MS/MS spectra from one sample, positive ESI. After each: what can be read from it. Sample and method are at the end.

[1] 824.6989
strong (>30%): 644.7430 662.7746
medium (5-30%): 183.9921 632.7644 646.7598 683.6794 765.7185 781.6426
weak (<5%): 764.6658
Tentative composition C49H94NO8+. This scan alone may not settle the call. Some main peaks are unassigned, so the spectrum may be mixed. It comes off at 63.9 min.

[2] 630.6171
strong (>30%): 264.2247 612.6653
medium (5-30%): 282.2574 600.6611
Ion formula C42H80NO2+; adduct and structure open. This scan alone may not settle the call. Some main peaks are unassigned, so the spectrum may be mixed. It comes off at 64.0 min.

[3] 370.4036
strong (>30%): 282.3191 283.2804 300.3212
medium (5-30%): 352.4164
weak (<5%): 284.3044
Ion formula C24H52NO+; adduct and structure open. This scan alone may not settle the call. Some main peaks are unassigned, so the spectrum may be mixed. It comes off at 63.9 min.

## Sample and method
Organism or sample type: Homo sapiens
MS platform: LTQ Orbitrap Velos
Sample: time: 0 hours; material: Calu-3 2B4 cells; method: lipidomics, positive mode; treatment: MERS-CoV delta4b mutant infection
Dataset: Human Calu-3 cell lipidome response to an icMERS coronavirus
